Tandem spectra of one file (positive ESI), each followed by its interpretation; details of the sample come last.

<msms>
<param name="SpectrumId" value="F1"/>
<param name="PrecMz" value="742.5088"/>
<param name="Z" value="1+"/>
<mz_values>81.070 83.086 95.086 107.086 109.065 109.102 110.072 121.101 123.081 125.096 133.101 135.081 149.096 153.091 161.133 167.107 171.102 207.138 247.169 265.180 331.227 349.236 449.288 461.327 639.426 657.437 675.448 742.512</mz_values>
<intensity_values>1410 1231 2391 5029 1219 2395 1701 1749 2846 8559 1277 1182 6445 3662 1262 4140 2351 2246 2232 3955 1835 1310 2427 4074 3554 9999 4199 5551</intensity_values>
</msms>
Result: [M+NH4]+ of C40H68O11; probably Nigericin, COC1CC(CC2CCC(C)C(C(C)C(=O)O)O2)OC2(OC(C)(C3CCC(C)(C4OC(C5OC(O)(CO)C(C)CC5C)CC4C)O3)CC2C)C1C or a near isomer. Estimated probability 0.88. RT = 8.0 min.
Candidates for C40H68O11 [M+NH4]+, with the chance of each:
Nigericin, COC1CC(CC2CCC(C)C(C(C)C(=O)O)O2)OC2(OC(C)(C3CCC(C)(C4OC(C5OC(O)(CO)C(C)CC5C)CC4C)O3)CC2C)C1C (42%)
Abierixin, COC1CC(CC(O)CCC(C)C=C(C)C(=O)O)OC2(OC(C)(C3CCC(C)(C4OC(C5OC(O)(CO)C(C)CC5C)CC4C)O3)CC2C)C1C (14%)
not listed (44%)
Assigned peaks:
81.070: C6H9+
83.086: C6H11+
95.086: C7H11+
107.086: C8H11+
109.065: C7H9O+
109.102: C8H13+
121.101: C9H13+
123.081: C8H11O+
125.096: C8H13O+
133.101: C10H13+
135.081: C9H11O+
149.096: C10H13O+
153.091: C9H13O2+
161.133: C12H17+
167.107: C10H15O2+
171.102: C9H15O3+
207.138: C13H19O2+
265.180: C16H25O3+
331.227: C21H31O3+
461.327: C28H45O5+
639.426: C39H59O7+
657.437: C39H61O8+ (CH11NO3 lost)
675.448: C39H63O9+ (CH9NO2 lost)
742.512: C40H72NO11+ (precursor)

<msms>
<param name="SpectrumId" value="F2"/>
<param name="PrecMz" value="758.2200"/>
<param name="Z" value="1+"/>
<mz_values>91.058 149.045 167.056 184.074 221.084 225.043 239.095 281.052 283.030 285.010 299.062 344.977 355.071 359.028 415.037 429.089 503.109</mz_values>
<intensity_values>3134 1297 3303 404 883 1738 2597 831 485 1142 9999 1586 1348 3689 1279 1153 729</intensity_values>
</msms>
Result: Likely siloxane background ion. Estimated probability 0.95. RT = 7.0 min

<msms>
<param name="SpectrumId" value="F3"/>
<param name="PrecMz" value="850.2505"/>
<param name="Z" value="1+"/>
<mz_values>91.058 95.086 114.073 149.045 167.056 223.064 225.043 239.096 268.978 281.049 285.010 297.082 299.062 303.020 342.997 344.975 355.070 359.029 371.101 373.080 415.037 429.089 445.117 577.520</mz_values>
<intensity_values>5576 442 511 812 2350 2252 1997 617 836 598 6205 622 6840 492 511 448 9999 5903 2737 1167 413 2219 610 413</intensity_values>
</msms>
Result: Likely siloxane background ion. Estimated probability 0.95. RT = 6.9 min

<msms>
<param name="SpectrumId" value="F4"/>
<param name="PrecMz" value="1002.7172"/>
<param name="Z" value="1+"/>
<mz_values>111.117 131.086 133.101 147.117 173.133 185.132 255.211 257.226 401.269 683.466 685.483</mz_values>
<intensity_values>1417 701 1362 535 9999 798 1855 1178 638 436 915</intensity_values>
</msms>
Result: By mass alone: 173.133 C13H17+, 147.117 C11H15+, 133.101 C10H13+, 131.086 C10H11+, 111.117 C8H15+. RT = 8.0 min

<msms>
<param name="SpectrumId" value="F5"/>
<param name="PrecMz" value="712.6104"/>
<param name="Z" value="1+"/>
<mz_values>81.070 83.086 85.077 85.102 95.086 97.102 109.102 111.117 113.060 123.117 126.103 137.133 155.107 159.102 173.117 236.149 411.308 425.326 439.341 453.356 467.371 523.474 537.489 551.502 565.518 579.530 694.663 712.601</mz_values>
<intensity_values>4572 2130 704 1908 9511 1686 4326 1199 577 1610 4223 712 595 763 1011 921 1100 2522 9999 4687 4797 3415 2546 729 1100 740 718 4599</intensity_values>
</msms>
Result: Tentative composition C42H82NO7+. Likely class: Glycerolipids. Estimated probability 0.81. RT = 8.0 min.
Assigned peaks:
81.070: C6H9+
83.086: C6H11+
85.102: C6H13+
95.086: C7H11+
97.102: C7H13+
109.102: C8H13+
111.117: C8H15+
113.060: C6H9O2+
123.117: C9H15+
137.133: C10H17+
155.107: C9H15O2+
159.102: C8H15O3+
173.117: C9H17O3+
236.149: C10H22NO5+
425.326: C25H45O5+
523.474: C33H63O4+
537.489: C34H65O4+
565.518: C36H69O4+

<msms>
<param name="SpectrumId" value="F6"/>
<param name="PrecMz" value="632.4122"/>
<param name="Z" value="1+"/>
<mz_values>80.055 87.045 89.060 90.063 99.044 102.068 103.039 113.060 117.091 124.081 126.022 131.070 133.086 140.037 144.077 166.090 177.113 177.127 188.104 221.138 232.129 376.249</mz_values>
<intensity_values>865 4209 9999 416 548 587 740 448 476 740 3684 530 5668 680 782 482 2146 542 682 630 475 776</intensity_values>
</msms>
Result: By mass alone: 144.077 C5H10N3O2+, 103.039 C4H7O3+, 99.044 C5H7O2+, 89.060 C4H9O2+, 87.045 C4H7O2+. RT = 8.1 min

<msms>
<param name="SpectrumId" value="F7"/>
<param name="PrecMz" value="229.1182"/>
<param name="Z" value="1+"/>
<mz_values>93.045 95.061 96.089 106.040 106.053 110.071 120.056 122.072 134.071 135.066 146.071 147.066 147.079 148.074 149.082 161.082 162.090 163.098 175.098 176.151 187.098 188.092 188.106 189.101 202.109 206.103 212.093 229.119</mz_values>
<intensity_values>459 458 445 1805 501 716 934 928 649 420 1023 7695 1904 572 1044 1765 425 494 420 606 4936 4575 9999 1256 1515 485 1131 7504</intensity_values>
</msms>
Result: Tentative formulas, best first: C10H17N2O4+ 0.86. The first would be C10H16N2O4 as [M+H]+. Under C10H17N2O4+: fragment formulas: 212.093 C10H14NO4+, 202.109 C9H16NO4+, 188.092 C8H14NO4+, 187.098 C9H15O4+, 175.098 C8H15O4+, 161.082 C7H13O4+, 149.082 C6H13O4+, 147.066 C6H11O4+, 135.066 C5H11O4+, 95.061 C5H7N2+, 93.045 C5H5N2+. Mass differences fit NH3 to 212.093, HCN to 202.109. RT = 7.8 min

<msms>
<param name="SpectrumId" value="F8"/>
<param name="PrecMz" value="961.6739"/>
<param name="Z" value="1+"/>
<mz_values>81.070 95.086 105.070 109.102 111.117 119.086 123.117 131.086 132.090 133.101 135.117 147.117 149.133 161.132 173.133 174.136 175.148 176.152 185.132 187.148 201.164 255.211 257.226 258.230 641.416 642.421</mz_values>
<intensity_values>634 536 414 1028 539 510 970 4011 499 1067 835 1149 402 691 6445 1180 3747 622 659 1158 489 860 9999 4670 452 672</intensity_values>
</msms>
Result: Ion C62H90NO7+, likely [M+NH4]+ of C62H86O7; structure open. What was isolated is the M+1 isotope of that ion. Estimated probability 0.75. RT = 7.4 min

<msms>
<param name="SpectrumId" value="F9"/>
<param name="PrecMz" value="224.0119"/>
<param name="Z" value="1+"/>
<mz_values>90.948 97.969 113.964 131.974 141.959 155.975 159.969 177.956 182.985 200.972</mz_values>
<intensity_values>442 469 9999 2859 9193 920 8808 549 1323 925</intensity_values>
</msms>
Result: Likely inorganic or metal-containing ion. Estimated probability 0.80. RT = 8.1 min

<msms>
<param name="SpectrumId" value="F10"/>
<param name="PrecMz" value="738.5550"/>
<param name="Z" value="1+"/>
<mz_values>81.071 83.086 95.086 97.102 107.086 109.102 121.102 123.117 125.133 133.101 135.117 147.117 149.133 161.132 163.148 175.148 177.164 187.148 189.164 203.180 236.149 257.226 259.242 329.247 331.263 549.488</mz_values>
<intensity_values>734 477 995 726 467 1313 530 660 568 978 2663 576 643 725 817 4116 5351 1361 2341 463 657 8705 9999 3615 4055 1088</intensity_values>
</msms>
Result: Tentative formulas, best first: C42H76NO9+ 0.21. By mass alone: 163.148 C12H19+, 161.132 C12H17+, 149.133 C11H17+, 147.117 C11H15+, 135.117 C10H15+, 133.101 C10H13+, 125.133 C9H17+, 123.117 C9H15+, 121.102 C9H13+, 109.102 C8H13+, 97.102 C7H13+, 95.086 C7H11+, 81.071 C6H9+. RT = 7.3 min

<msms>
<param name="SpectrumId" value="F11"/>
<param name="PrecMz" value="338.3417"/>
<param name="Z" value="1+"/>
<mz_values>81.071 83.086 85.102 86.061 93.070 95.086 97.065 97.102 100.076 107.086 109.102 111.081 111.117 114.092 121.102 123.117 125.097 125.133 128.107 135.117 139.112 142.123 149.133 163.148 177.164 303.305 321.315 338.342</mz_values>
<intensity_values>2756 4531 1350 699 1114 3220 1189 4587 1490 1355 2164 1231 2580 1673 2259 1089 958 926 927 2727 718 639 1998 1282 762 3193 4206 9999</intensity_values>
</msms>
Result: Ion C22H44NO+, likely [M+H]+ of C22H43NO; structure open. Likely class: Fatty Acyls. Estimated probability 0.98. RT = 7.9 min.
Assigned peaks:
81.071: C6H9+
83.086: C6H11+
85.102: C6H13+
86.061: C4H8NO+
93.070: C7H9+
95.086: C7H11+
97.065: C6H9O+
97.102: C7H13+
100.076: C5H10NO+
107.086: C8H11+
109.102: C8H13+
111.081: C7H11O+
111.117: C8H15+
114.092: C6H12NO+
121.102: C9H13+
123.117: C9H15+
125.097: C8H13O+
125.133: C9H17+
128.107: C7H14NO+
135.117: C10H15+
139.112: C9H15O+
142.123: C8H16NO+
149.133: C11H17+
163.148: C12H19+
177.164: C13H21+
303.305: C22H39+ (H2O + NH3 lost)
321.315: C22H41O+ (NH3 lost)
338.342: C22H44NO+ (precursor)

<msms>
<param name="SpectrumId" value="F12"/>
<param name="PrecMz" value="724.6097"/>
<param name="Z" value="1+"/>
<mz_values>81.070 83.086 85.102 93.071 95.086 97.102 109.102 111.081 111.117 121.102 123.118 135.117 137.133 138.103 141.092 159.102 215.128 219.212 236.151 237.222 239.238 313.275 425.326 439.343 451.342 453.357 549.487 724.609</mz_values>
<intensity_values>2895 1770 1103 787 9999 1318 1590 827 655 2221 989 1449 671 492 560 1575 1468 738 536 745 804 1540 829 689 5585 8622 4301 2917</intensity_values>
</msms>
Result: Tentative composition C43H82NO7+. Estimated probability 0.68. RT = 7.8 min.
Assigned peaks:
81.070: C6H9+
83.086: C6H11+
85.102: C6H13+
93.071: C7H9+
95.086: C7H11+
97.102: C7H13+
109.102: C8H13+
111.081: C7H11O+
111.117: C8H15+
121.102: C9H13+
123.118: C9H15+
135.117: C10H15+
137.133: C10H17+
141.092: C8H13O2+
159.102: C8H15O3+
215.128: C11H19O4+
219.212: C16H27+
236.151: C10H22NO5+
237.222: C16H29O+
239.238: C16H31O+
313.275: C19H37O3+
425.326: C25H45O5+
439.343: C26H47O5+
451.342: C27H47O5+
453.357: C27H49O5+
549.487: C35H65O4+
724.609: C43H82NO7+ (precursor)

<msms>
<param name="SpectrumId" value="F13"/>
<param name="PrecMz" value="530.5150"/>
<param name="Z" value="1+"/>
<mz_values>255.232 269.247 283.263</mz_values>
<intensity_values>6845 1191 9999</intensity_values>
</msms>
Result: Tentative composition C32H68NO4+. RT = 6.8 min.
Assigned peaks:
255.232: C16H31O2+
269.247: C17H33O2+
283.263: C18H35O2+

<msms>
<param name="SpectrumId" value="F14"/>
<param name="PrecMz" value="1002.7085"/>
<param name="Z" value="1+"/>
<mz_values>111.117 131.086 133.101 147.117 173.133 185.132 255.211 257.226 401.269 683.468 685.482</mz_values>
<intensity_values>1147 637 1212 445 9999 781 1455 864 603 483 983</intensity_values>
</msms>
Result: By mass alone: 173.133 C13H17+, 133.101 C10H13+, 131.086 C10H11+, 111.117 C8H15+. RT = 7.1 min

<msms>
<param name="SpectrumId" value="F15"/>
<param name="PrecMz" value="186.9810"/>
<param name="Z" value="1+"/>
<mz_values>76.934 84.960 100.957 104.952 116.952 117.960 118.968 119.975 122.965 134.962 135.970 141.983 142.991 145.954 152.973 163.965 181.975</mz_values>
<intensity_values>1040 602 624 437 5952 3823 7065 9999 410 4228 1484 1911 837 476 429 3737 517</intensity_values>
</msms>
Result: Likely inorganic or metal-containing ion. Estimated probability 0.80. RT = 8.1 min

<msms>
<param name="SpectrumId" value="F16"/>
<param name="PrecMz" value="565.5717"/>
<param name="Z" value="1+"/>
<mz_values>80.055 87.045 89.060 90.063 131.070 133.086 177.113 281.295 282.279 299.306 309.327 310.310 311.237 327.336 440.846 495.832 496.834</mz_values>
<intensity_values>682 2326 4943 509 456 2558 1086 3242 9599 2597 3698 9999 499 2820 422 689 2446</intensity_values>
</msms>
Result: By mass alone: 89.060 C4H9O2+, 87.045 C4H7O2+. RT = 8.1 min

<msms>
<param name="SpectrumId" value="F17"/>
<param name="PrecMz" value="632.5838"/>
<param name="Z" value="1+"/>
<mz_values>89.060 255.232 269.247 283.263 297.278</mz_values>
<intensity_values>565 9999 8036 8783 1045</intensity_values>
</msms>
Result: Ion C37H78NO6+, likely [M+NH4]+ of C37H74O6; structure open. Estimated probability 0.83. RT = 7.2 min.
Candidates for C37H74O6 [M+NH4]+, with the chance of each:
CCCCCCCCCCCCCCCCCCCCCCCCCCCCC(=O)OCCOCCOCCOCCO (in silico) (14%)
CCCCCCCCCCCCCCCC(=O)OCCOCCOCCOCCOCCCCCCCCCCCCC (9%)
not listed (77%)
Assigned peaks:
255.232: C16H31O2+
269.247: C17H33O2+
283.263: C18H35O2+

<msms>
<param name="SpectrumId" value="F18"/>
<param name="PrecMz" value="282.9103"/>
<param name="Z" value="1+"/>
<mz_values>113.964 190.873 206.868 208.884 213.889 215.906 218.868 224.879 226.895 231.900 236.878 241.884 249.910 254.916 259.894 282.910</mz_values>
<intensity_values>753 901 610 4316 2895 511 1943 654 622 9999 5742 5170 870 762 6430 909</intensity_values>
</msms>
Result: Likely inorganic or metal-containing ion. Estimated probability 0.80. RT = 8.1 min

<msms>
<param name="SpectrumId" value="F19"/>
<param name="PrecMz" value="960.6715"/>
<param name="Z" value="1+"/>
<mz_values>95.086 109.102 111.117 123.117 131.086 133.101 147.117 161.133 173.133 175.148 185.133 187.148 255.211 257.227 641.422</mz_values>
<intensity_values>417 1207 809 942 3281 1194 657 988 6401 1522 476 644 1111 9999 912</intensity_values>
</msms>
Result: Ion C62H90NO7+, likely [M+NH4]+ of C62H86O7; structure open. Estimated probability 0.81. RT = 7.3 min.
Assigned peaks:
95.086: C7H11+
109.102: C8H13+
111.117: C8H15+
123.117: C9H15+
131.086: C10H11+
133.101: C10H13+
147.117: C11H15+
161.133: C12H17+
173.133: C13H17+
175.148: C13H19+
185.133: C14H17+
187.148: C14H19+
255.211: C19H27+
257.227: C19H29+
641.422: C42H57O5+
